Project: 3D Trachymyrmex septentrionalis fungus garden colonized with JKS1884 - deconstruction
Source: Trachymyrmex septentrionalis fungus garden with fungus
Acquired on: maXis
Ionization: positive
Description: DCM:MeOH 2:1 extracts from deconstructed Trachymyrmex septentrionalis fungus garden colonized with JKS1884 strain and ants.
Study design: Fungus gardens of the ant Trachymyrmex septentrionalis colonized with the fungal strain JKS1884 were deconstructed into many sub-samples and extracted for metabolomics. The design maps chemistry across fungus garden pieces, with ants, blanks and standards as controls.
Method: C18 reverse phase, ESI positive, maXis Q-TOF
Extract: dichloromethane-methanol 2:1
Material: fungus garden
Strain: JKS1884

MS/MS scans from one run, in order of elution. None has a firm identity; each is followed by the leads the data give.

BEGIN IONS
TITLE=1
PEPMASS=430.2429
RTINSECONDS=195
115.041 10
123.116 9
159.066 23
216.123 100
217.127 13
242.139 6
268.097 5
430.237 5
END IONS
Ion formula probably C21H36NO8+. A better scan would help confirm this.

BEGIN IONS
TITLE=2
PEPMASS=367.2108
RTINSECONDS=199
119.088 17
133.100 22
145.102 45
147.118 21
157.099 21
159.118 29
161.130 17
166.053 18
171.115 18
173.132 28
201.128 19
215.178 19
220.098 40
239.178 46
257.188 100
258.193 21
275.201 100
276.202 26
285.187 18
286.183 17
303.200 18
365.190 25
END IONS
Ion C20H31O6+, likely [M+H]+ of C20H30O6; structure open.

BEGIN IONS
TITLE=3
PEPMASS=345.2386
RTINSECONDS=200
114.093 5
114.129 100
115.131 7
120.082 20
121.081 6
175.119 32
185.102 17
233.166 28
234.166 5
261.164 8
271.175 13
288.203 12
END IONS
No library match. No formula scored well. Fragments with one fitting formula: 120.082 C8H10N+, 114.129 C7H16N+. Commonly read as 120.082 (phenylalanine immonium), though other structures fit.

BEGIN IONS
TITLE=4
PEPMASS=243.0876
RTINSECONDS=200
103.056 6
117.056 11
130.068 13
136.112 5
137.099 6
145.076 25 C9H9N2+ (C3H2N2O2 lost)
157.064 10
166.049 5
170.073 31
171.079 5
172.087 100 C10H10N3+ (C2HNO2 lost)
173.091 10
180.096 6
185.089 6
187.150 6
197.083 7 C11H9N4+ (CH2O2 lost)
198.062 60
199.068 10
213.096 7
216.078 69 C11H10N3O2+ (HCN lost)
217.082 10
243.089 56 precursor
END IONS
Likely lumichrome, Cc1cc2nc3[nH]c(=O)[nH]c(=O)c3nc2cc1C (C12H10N4O2, [M+H]+). Class: Pteridines and derivatives. A better scan would help confirm this. (p = 0.86).
Ranked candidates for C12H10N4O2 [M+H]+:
  86% lumichrome, Cc1cc2nc3[nH]c(=O)[nH]c(=O)c3nc2cc1C
  14% none of these

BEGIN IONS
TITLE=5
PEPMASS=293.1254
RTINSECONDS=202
236.055 100 C12H9N2NaO2+•
237.060 15
293.125 49 precursor
END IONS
Likely Quinolactacin A, CCC(C)C1N=C(O)c2c1n(C)c1ccccc1c2=O (C16H18N2O2, [M+Na]+). (p = 0.74).
Ranked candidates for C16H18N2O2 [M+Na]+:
  74% Quinolactacin A, CCC(C)C1N=C(O)c2c1n(C)c1ccccc1c2=O
  4% Quinolactacin E, CC(C)CC1NC(=O)c2c1n(C)c1ccccc1c2=O
  22% none of these

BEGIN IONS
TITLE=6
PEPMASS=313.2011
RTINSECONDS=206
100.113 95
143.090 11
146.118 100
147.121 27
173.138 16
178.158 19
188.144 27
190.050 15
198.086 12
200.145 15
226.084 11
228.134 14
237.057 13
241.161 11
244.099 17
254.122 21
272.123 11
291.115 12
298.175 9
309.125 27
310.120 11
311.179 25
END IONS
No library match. No formula scored well. Fragments with one fitting formula: 100.113 C6H14N+.

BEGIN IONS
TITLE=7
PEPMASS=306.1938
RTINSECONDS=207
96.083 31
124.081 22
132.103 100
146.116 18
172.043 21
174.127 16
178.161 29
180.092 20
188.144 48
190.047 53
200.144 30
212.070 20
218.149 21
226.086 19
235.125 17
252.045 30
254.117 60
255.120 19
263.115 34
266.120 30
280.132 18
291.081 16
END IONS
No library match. No formula scored well. Fragments with one fitting formula: 132.103 C6H14NO2+.

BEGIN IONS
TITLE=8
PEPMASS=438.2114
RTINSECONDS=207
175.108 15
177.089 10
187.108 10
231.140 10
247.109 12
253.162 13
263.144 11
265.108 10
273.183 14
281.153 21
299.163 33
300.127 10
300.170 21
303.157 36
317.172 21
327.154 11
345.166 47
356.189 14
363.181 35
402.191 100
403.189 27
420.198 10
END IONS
Ion formula probably C22H32NO8+. This spectrum alone may not be enough to confirm it.

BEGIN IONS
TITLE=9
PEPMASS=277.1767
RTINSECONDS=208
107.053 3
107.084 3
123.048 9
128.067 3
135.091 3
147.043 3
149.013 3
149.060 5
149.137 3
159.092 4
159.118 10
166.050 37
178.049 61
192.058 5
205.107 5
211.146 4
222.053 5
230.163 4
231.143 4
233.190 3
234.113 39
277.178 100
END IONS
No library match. No formula scored well.

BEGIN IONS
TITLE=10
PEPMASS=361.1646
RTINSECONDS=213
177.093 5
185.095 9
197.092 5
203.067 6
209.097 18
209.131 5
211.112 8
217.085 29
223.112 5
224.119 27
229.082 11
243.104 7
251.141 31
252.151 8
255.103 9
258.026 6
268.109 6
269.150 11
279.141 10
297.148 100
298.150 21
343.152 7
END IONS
The ion is C20H25O6+. A better scan would help confirm this.

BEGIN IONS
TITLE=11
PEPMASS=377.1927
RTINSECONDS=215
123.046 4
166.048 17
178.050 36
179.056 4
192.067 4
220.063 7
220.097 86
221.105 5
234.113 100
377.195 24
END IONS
Ion formula probably C19H30NaO6+. This ion alone may not settle the call. Some main peaks are unassigned, so the spectrum may be mixed.

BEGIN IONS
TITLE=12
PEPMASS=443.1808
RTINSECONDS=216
120.081 11 C8H10N+
164.036 7
166.053 5
177.054 6
228.120 4
255.175 4 C18H23O+ (C5H4N2O6 lost)
268.073 5
284.092 100 C16H14NO4+ (C7H13NO3 lost)
285.095 14
333.158 4
END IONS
Ion formula probably C23H27N2O7+. A better scan would help confirm this. (p = 0.71)

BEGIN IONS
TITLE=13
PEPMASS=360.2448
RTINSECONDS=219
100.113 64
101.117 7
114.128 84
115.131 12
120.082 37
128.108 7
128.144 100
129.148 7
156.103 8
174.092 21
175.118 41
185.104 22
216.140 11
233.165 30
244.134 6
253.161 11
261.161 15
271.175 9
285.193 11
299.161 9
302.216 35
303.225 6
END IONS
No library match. No formula scored well. Fragments with one fitting formula: 156.103 C8H14NO2+, 128.144 C8H18N+, 128.108 C7H14NO+, 120.082 C8H10N+, 114.128 C7H16N+, 100.113 C6H14N+. Commonly read as 120.082 (phenylalanine immonium), though other structures fit.

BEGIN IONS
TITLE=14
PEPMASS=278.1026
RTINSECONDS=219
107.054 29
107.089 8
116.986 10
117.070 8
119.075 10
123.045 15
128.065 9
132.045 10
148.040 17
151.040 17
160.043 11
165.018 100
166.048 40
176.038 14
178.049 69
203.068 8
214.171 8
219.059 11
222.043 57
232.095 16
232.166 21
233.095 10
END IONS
Ion formula probably C14H16NO5+.

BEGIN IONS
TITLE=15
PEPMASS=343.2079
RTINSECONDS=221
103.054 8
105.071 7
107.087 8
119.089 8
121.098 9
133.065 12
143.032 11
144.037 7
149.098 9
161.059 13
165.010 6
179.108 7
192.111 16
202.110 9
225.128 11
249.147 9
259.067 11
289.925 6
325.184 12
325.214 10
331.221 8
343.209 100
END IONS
Ion formula probably C16H32NaO6+. A better scan would help confirm this.

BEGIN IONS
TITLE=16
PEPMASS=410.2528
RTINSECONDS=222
109.102 27 C8H13+
121.102 24 C9H13+
133.102 31 C10H13+
135.118 49 C10H15+
145.102 28 C11H13+
147.117 52 C11H15+
149.134 40 C11H17+
159.119 33
161.133 43 C12H17+
163.113 15 C11H15O+
173.133 89 C13H17+
187.149 27 C14H19+
193.122 46 C12H17O2+
207.137 16
243.211 100 C18H27+ (C4H9NO6 lost)
244.211 16
253.196 42 C19H25+ (C3H11NO6 lost)
261.221 59 C18H29O+ (C4H7NO5 lost)
271.206 89 C19H27O+ (C3H9NO5 lost)
289.216 79 C19H29O2+ (C3H7NO4 lost)
299.199 30
410.251 23 precursor
END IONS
Ion formula probably C22H36NO6+. (p = 0.77)

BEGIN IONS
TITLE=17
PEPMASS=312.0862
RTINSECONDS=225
100.114 11
103.056 12
107.087 7
120.083 17
131.052 9
143.087 6
145.101 9
164.038 10
165.018 48 C8H5O4+ (C9H9NO lost)
175.148 6
187.137 5
195.120 5
201.162 6
205.117 6
220.077 14 C15H10NO+ (C2H4O4 lost)
254.111 7
264.069 13
265.073 9
266.046 6 C15H8NO4+ (C2H6O lost)
266.081 100 C16H12NO3+ (CH2O2 lost)
267.084 11
309.120 7
END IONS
Ion formula probably C17H14NO5+. (p = 0.73)

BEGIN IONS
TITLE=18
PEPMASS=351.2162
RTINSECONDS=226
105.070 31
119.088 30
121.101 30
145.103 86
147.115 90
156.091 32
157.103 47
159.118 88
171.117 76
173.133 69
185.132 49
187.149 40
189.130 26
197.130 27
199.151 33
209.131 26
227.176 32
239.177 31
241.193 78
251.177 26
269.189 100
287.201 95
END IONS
The ion is C20H31O5+.

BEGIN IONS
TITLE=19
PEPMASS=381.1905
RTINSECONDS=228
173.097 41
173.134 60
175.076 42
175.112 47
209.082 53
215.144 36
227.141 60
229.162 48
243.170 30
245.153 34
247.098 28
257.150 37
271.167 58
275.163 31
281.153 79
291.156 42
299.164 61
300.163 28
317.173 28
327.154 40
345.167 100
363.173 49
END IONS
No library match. No formula scored well. Fragments with one fitting formula: 173.134 C13H17+.

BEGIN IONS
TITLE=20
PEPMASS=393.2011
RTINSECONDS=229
166.049 23
178.051 29 C9H8NO3+
234.113 100 C13H16NO3+ (C7H13NO3 lost)
235.116 13
391.206 10
END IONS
Ion C20H29N2O6+, likely [M+H]+ of C20H28N2O6; structure open. A better scan would help confirm this. (p = 0.78)

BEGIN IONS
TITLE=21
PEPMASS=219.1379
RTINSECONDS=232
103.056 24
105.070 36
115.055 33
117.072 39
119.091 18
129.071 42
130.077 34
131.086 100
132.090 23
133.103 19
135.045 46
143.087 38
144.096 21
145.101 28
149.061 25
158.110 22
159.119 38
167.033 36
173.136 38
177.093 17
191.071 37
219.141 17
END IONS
Ion C14H19O2+, likely [M+H]+ of C14H18O2; structure open.

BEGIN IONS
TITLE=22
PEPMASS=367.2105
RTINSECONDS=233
149.096 16 C10H13O+
159.120 16
161.097 11 C11H13O+
163.112 14 C11H15O+
175.113 14 C12H15O+ (C8H16O5 lost)
183.113 16
187.113 34 C13H15O+ (C7H16O5 lost)
189.128 62 C13H17O+ (C7H14O5 lost)
191.107 15 C12H15O2+ (C8H16O4 lost)
199.150 14 C15H19+ (C5H12O6 lost)
201.127 13
225.163 13 C17H21+ (C3H10O6 lost)
229.197 14 C17H25+ (C3H6O6 lost)
233.115 13
239.180 57 C18H23+ (C2H8O6 lost)
257.190 100
258.193 18
267.174 25 C19H23O+ (CH8O5 lost)
285.185 40 C19H25O2+ (CH6O4 lost)
286.191 12
303.196 80 C19H27O3+ (CH2O2 + H2O lost)
304.193 13
END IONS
Ion C20H31O6+, likely [M+H]+ of C20H30O6; structure open. (p = 0.98)
